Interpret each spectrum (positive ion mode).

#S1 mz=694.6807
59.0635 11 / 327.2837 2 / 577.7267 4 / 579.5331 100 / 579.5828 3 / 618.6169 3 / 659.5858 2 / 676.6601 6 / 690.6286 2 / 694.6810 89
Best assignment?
Reads as inorganic or metal-containing ion. Retention 518 s.

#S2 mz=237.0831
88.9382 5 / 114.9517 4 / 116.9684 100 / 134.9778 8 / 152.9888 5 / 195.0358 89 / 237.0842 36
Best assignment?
Likely calcium adduct ion: CaC8H21O3S+. Retention 522 s.

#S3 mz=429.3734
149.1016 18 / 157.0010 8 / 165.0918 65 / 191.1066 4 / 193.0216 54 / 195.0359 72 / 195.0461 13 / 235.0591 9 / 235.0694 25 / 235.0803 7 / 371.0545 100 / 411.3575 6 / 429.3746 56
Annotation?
Composition C29H49O2+; not identified further. This scan alone may not settle the call. Some main peaks are unassigned, so the spectrum may be mixed. Retention 522 s.

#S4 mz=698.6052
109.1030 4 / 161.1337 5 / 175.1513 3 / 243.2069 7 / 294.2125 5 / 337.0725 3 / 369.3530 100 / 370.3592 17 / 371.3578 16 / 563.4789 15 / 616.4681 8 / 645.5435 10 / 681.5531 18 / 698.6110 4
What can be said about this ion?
Ion C45H80NO4+, likely [M+NH4]+ of C45H76O4; structure open. This scan alone may not settle the call. Retention 525 s.
Peaks: 161.1337 C12H17+ | 369.3530 C27H45+ | 698.6110 C45H80NO4+ precursor

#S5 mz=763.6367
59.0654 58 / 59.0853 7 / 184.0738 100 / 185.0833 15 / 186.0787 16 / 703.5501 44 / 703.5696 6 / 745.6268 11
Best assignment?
Tentatively the lipid PC O-34:1 (C42H84NO7P, [M+NH4]+). This scan alone may not settle the call. Retention 525 s.
Peaks: 59.0853 C4H11+ | 184.0738 C5H15NO4P+ | 745.6268 C42H86N2O6P+

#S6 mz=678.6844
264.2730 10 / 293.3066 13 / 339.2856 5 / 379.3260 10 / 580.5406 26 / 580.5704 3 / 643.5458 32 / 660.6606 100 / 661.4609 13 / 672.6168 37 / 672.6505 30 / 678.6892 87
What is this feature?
Reads as inorganic or metal-containing ion. Retention 530 s.

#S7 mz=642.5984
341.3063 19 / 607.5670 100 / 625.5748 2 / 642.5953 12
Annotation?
Ion formula probably C39H80NO5+. Retention 532 s.
Peaks: 341.3063 C21H41O3+ | 607.5670 C39H75O4+

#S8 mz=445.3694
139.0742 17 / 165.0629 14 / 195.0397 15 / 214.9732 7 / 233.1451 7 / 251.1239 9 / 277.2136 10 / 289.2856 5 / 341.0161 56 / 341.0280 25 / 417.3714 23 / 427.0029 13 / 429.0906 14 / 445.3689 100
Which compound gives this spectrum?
Ion formula probably C29H49O3+. This scan alone may not settle the call. Retention 540 s.

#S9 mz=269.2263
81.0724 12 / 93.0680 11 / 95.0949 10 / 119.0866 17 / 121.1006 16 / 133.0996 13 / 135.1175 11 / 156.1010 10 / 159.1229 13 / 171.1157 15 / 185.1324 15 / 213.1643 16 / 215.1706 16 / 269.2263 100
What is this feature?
Composition C20H29+; not identified further. Retention 544 s.

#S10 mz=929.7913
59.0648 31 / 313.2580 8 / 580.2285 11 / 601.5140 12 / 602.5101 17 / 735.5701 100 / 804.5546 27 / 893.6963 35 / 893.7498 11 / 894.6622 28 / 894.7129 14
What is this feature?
Ion formula probably C57H105N2O7+. Another ion of the same compound would help confirm this. Retention 546 s.

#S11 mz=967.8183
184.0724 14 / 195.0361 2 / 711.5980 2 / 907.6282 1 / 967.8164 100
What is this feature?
Ion formula probably C57H112N2O7P+. Retention 546 s.
Peaks: 184.0724 C9H12O4+• | 711.5980 C38H84N2O7P+ | 967.8164 C57H112N2O7P+ precursor

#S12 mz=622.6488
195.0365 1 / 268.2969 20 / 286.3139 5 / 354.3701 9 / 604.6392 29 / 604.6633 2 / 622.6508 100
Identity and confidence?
Composition C41H84NO2+; not identified further. This scan alone may not settle the call. Retention 547 s.

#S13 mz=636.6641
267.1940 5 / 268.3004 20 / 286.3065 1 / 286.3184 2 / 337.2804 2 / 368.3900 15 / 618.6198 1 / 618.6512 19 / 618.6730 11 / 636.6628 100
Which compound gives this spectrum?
Composition C42H86NO2+; not identified further. This scan alone may not settle the call. Retention 559 s.

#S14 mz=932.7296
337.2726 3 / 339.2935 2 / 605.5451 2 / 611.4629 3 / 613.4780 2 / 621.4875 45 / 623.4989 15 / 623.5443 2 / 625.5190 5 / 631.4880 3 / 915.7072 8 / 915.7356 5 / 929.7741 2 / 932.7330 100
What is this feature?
Ion formula probably C59H98NO7+. Retention 561 s.
Peaks: 337.2726 C21H37O3+ | 621.4875 C41H65O4+ | 625.5190 C41H69O4+ | 915.7072 C59H95O7+ | 915.7356 C59H97NO6+• | 932.7330 C59H98NO7+ precursor

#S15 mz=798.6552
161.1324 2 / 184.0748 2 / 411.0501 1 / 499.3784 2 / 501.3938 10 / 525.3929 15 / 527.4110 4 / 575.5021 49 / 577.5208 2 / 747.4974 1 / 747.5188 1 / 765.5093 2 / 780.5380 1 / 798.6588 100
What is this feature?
Ion formula probably C50H88NO6+. Retention 562 s.
Peaks: 161.1324 C12H17+ | 499.3784 C32H51O4+ | 501.3938 C32H53O4+ | 525.3929 C34H53O4+ | 527.4110 C34H55O4+ | 575.5021 C37H67O4+ | 798.6588 C50H88NO6+ precursor

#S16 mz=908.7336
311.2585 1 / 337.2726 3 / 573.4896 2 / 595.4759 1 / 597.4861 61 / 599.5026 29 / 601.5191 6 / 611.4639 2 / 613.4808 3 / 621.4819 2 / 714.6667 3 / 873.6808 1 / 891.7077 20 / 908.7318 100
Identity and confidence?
Ion C57H98NO7+, likely [M+NH4]+ of C57H94O7; structure open. Retention 563 s.
Peaks: 337.2726 C21H37O3+ | 597.4861 C39H65O4+ | 599.5026 C39H67O4+ | 601.5191 C39H69O4+ | 613.4808 C39H65O5+ | 891.7077 C57H95O7+ | 908.7318 C57H98NO7+ precursor

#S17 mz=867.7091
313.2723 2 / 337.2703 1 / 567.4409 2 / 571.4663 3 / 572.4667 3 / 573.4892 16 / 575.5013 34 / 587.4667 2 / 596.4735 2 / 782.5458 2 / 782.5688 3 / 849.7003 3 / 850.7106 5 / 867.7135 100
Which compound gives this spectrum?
Ion formula probably C55H95O7+. Retention 572 s.
Peaks: 567.4409 C37H59O4+ | 573.4892 C37H65O4+ | 575.5013 C37H67O4+ | 587.4667 C37H63O5+ | 849.7003 C55H93O6+ | 850.7106 C55H94O6+• | 867.7135 C55H95O7+ precursor

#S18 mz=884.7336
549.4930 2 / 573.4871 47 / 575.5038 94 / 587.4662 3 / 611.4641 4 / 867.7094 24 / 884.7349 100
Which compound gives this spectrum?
Ion formula probably C55H98NO7+. Retention 573 s.
Peaks: 573.4871 C37H65O4+ | 575.5038 C37H67O4+ | 867.7094 C55H95O7+ | 884.7349 C55H98NO7+ precursor

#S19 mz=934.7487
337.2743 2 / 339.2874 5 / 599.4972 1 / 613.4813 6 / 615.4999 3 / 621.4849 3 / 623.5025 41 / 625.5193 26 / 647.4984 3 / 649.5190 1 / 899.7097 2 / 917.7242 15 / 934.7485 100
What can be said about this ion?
Ion C59H100NO7+, likely [M+NH4]+ of C59H96O7; structure open. Retention 573 s.
Peaks: 337.2743 C21H37O3+ | 613.4813 C39H65O5+ | 615.4999 C39H67O5+ | 621.4849 C41H65O4+ | 623.5025 C41H67O4+ | 625.5193 C41H69O4+ | 917.7242 C59H97O7+ | 934.7485 C59H100NO7+ precursor

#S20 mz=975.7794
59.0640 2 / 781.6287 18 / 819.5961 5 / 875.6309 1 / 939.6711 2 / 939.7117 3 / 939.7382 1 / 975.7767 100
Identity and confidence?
Ion formula probably C61H103N2O7+. Another ion of the same compound would help confirm this. Retention 574 s.

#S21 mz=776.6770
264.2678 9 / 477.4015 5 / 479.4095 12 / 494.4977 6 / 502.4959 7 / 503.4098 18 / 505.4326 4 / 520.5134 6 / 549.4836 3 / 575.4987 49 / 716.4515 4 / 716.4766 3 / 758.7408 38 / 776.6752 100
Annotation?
Composition C48H90NO6+; not identified further. This scan alone may not settle the call. Retention 575 s.

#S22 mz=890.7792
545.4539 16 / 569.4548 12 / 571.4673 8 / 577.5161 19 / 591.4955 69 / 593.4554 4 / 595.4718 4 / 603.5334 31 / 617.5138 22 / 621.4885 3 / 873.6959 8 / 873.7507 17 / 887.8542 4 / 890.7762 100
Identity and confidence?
Composition C55H104NO7+; not identified further. This scan alone may not settle the call. Retention 575 s.

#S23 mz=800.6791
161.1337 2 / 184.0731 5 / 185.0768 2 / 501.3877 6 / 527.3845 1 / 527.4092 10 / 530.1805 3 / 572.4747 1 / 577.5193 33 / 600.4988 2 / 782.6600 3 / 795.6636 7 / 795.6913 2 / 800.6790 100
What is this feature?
Ion formula probably C50H90NO6+. Retention 578 s.
Peaks: 161.1337 C12H17+ | 184.0731 C9H12O4+• | 527.4092 C34H55O4+ | 577.5193 C37H69O4+ | 600.4988 C38H66NO4+ | 800.6790 C50H90NO6+ precursor

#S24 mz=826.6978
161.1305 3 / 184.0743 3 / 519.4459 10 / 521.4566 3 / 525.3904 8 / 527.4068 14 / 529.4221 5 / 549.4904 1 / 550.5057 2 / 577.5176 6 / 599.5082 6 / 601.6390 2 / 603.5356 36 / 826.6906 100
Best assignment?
Ion formula probably C52H92NO6+. Retention 580 s.
Peaks: 519.4459 C36H57NO+• | 521.4566 C33H61O4+ | 549.4904 C35H65O4+ | 577.5176 C37H69O4+ | 599.5082 C39H67O4+ | 603.5356 C39H71O4+ | 826.6906 C52H92NO6+ precursor

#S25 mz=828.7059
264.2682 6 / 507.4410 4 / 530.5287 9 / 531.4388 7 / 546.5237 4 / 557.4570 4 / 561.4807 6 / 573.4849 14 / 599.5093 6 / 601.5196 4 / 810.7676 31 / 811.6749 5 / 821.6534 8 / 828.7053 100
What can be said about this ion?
Ion formula probably C52H94NO6+. Retention 582 s.

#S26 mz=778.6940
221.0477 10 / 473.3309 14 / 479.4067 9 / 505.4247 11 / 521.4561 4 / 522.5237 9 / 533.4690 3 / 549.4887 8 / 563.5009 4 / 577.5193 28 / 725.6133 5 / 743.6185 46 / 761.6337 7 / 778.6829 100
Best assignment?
Composition C48H92NO6+; not identified further. Retention 585 s.

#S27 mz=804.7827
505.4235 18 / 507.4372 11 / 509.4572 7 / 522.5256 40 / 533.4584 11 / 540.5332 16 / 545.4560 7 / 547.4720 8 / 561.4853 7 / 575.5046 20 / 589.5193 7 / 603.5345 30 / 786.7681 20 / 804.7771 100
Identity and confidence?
Ion formula probably C52H102NO4+. Retention 588 s.

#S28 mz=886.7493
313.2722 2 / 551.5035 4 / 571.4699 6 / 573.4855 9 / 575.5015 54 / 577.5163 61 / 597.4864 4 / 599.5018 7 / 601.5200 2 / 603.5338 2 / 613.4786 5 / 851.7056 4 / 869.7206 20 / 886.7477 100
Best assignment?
Composition C55H100NO7+; not identified further. Likely class: Glycerolipids. Retention 588 s.
Peaks: 551.5035 C35H67O4+ | 571.4699 C37H63O4+ | 573.4855 C37H65O4+ | 575.5015 C37H67O4+ | 597.4864 C39H65O4+ | 599.5018 C39H67O4+ | 869.7206 C55H97O7+ | 886.7477 C55H100NO7+ precursor

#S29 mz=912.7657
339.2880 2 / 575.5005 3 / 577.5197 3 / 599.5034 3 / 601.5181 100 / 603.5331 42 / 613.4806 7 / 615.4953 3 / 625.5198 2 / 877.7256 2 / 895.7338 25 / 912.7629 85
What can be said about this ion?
Ion formula probably C57H102NO7+. Retention 588 s.
Peaks: 601.5181 C39H69O4+ | 603.5331 C39H71O4+ | 613.4806 C39H65O5+ | 912.7629 C57H102NO7+ precursor

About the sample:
Species named by the depositors: Homo sapiens/Rattus norvegicus
Sample: method: QTOF positive mode
Dataset: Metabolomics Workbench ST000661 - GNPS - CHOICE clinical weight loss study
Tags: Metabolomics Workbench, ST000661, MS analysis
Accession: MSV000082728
